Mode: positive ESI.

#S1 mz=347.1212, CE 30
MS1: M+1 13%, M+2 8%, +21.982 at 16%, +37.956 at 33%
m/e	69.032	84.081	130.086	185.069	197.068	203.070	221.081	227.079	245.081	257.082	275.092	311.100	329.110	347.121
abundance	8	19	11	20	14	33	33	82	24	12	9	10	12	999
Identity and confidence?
Mass differences fit H2O to 329.110, 2 H2O to 311.100, C6H10O5 to 185.069. Likely fructosyl-lysine, NC(CCCCNCC(=O)C(O)C(O)C(O)CO)C(=O)O (C12H24N2O7, [M+K]+). Class: Carboxylic acids and derivatives. This ion alone may not settle the call. tR 45 s.

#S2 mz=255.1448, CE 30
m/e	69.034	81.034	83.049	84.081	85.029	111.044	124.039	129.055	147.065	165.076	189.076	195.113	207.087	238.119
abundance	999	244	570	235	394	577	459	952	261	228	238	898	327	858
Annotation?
Mass differences fit NH3 to 238.119. The ion is C11H19N4O3+. This scan alone may not settle the call. The spectrum may be mixed. tR 58 s.
Possible structures for C11H18N4O3 [M+H]+ (probability): NC(=O)NCCCC1NC(=O)C2CCCN2C1=O (in silico) 0.18; other 0.82

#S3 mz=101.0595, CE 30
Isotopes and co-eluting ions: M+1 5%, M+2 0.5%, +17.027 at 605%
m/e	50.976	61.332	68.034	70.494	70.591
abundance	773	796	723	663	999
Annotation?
The ion is C5H9O2+. Possibly formed in the source. Much of the strong signal is not assigned to this ion. tR 51 s.

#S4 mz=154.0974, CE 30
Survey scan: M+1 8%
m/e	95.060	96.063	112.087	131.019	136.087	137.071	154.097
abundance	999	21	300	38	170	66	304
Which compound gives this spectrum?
Mass differences fit H2O to 136.087, C2H2O to 112.087. Likely N-Acetylhistamine, CC(=O)NCCc1c[nH]cn1 (C7H11N3O, [M+H]+). tR 53 s.
Possible structures for C7H11N3O [M+H]+ (probability): N-Acetylhistamine, CC(=O)NCCc1c[nH]cn1 0.88; other 0.12

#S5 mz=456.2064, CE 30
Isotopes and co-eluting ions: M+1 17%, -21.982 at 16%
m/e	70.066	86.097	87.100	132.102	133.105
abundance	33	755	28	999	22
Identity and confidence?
Mass differences fit C12H20O10 to 132.102. The ion is C18H34NO12+. This scan alone may not settle the call. tR 56 s.

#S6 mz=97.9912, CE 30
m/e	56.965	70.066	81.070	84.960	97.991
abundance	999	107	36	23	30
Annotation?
Likely inorganic or metal-containing ion. tR 42 s.

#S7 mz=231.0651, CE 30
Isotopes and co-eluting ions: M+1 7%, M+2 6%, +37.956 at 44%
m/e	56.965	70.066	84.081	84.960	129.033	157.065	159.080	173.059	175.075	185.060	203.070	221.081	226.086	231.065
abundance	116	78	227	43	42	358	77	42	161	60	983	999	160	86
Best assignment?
Mass differences fit CO to 203.070, C2H2O3 to 157.065. Small ions: 84.081 C5H10N+, 70.066 C4H8N+. Formula: undetermined. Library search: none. tR 45 s.

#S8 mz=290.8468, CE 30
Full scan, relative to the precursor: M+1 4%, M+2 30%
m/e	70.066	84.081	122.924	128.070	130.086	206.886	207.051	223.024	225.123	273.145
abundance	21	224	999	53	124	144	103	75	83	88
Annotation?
Likely inorganic or metal-containing ion. This scan alone may not settle the call. tR 45 s.

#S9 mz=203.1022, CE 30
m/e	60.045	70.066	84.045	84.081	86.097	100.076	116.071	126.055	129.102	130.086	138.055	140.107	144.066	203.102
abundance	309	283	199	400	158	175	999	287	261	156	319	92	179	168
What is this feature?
[M+H]+ of C8H14N2O4; a weak lead is Ser-Pro, NC(CO)C(=O)N1CCCC1C(=O)O or something close to it. Class: Carboxylic acids and derivatives. The spectrum may be mixed. tR 56 s.
Possible structures for C8H14N2O4 [M+H]+ (probability): Ser-Pro, NC(CO)C(=O)N1CCCC1C(=O)O 0.65; other 0.35

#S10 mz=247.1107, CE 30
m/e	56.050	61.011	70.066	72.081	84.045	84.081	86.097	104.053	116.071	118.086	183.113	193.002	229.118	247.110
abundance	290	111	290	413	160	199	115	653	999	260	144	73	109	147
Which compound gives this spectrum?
[M+H]+ of C10H18N2O3S; a weak lead is Methionylproline, CSCCC(N)C(=O)N1CCCC1C(=O)O or something close to it. Class: Carboxylic acids and derivatives. The spectrum may be mixed. tR 57 s.
Possible structures for C10H18N2O3S [M+H]+ (probability): Methionylproline, CSCCC(N)C(=O)N1CCCC1C(=O)O 0.66; other 0.34

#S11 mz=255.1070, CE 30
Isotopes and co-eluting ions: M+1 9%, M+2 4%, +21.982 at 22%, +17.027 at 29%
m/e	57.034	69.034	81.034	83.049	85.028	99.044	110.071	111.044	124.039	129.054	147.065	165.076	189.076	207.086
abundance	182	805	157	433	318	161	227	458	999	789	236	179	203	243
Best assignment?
Ion C9H19O8+, likely [M+H]+ of C9H18O8; structure open. tR 50 s.
Possible structures for C9H18O8 [M+H]+ (probability): CC(OCC(O)C(O)C(O)C(O)CO)C(=O)O 0.11; CC(O)C(=O)OCC(O)C(O)C(O)C(O)CO 0.09; O=C(CCO)OCC(O)C(O)C(O)C(O)CO (in silico) 0.08; other 0.72

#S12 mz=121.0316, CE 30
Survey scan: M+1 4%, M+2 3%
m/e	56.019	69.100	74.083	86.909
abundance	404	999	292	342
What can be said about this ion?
Ion formula probably C4H9O2S+. Much of the strong signal is not assigned to this ion. tR 22 s.

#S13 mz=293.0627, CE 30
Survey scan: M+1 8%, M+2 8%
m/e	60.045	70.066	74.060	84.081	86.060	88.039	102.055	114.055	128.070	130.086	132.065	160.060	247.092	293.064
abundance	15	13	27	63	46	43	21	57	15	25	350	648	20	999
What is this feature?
The ion is C9H18KO8+. This ion alone may not settle the call. tR 50 s.

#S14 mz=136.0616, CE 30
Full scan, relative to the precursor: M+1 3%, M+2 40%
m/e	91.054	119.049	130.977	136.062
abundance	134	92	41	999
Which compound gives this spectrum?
Ion formula probably C5H6N5+. tR 53 s.

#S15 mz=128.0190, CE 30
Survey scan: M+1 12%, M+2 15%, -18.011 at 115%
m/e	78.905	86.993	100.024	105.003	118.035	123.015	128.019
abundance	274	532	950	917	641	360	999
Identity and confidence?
Likely magnesium adduct ion: MgC3H6NO3+. tR 38 s.

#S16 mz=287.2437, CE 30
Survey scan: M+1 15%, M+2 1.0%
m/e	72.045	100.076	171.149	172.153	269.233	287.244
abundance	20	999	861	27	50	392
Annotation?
[M+H]+ of C14H30N4O2; best candidate, uncertain: N1,N12-Diacetylspermine, CC(=O)NCCCNCCCCNCCCNC(C)=O. Class: Carboximidic acids and derivatives. tR 45 s.
Possible structures for C14H30N4O2 [M+H]+ (probability): N1,N12-Diacetylspermine, CC(=O)NCCCNCCCCNCCCNC(C)=O 0.61; other 0.39

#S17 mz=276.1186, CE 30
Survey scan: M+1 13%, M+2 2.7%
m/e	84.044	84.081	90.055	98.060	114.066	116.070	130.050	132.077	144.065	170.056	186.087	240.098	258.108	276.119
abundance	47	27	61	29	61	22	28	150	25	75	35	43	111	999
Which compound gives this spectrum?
Mass differences fit H2O to 258.108, 2 H2O to 240.098, C6H10O5 to 114.066. The ion is C10H18N3O6+. This scan alone may not settle the call. tR 49 s.

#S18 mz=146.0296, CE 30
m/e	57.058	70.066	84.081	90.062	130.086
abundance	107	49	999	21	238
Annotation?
Likely magnesium adduct ion: MgC3H8NO4+. This scan alone may not settle the call. The spectrum may be mixed. tR 43 s.

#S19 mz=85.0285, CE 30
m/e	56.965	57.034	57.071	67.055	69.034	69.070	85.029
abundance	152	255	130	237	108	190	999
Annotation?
Mass differences fit CO to 57.034. Ion C4H5O2+, likely [M+H]+ of C4H4O2; structure open. The spectrum may be mixed. tR 73 s.

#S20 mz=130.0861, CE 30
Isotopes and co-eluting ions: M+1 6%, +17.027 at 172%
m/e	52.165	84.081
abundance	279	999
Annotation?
Mass differences fit CH2O2 to 84.081. The ion is C6H12NO2+. Possibly formed in the source. tR 42 s.

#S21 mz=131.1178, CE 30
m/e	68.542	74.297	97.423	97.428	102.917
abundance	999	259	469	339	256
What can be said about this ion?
Ion formula probably C6H15N2O+. This scan alone may not settle the call. Much of the strong signal is not assigned to this ion. The spectrum may be mixed. tR 75 s.

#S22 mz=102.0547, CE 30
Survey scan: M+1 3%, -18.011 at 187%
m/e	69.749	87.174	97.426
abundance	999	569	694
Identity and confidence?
The ion is C4H8NO2+. Possibly formed in the source. Much of the strong signal is not assigned to this ion. tR 48 s.

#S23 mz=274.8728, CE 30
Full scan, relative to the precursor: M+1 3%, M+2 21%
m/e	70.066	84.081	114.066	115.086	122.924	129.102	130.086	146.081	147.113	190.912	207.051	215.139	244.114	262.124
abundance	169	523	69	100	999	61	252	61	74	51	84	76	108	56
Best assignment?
Small ions: 70.066 C4H8N+. Formula: undetermined. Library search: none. tR 45 s.

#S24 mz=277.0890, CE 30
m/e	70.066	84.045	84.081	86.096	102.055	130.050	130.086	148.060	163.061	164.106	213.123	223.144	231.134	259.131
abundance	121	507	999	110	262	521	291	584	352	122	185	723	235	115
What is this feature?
Small ions: 130.086 C6H12NO2+, 130.050 C5H8NO3+, 102.055 C4H8NO2+, 84.081 C5H10N+, 84.045 C4H6NO+. Formula: undetermined. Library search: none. tR 76 s.

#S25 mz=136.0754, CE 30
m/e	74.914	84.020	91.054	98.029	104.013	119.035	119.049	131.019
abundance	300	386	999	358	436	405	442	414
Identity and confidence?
Mass differences fit NH3 to 119.049, CH3NO to 91.054. The ion is C8H10NO+. Possibly formed in the source. The spectrum may be mixed. tR 54 s.

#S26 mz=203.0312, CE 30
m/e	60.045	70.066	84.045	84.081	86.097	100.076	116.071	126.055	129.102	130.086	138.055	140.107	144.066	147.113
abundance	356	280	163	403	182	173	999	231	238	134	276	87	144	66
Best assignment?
Small ions: 126.055 C6H8NO2+, 84.045 C4H6NO+, 60.045 C2H6NO+. Formula: undetermined. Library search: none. The spectrum may be mixed. tR 57 s.

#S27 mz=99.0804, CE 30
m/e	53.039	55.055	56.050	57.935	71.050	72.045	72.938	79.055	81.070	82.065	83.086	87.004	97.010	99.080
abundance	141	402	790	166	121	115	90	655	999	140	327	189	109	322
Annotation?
Mass differences fit H2O to 81.070. Ion C6H11O+, likely [M+H]+ of C6H10O; structure open. The spectrum may be mixed. tR 67 s.

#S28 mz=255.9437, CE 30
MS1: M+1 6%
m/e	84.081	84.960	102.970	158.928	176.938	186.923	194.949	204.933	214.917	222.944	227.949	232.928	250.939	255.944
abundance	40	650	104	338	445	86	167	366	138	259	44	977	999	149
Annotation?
Likely inorganic or metal-containing ion. tR 42 s.

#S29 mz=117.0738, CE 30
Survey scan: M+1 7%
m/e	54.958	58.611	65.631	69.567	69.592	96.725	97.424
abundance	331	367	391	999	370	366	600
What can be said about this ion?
Ion formula probably C5H10NO2+. What was isolated is the M+1 isotope of that ion. tR 54 s.

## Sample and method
Acquired on: Thermo Scientific Q Exactive Plus
Accession: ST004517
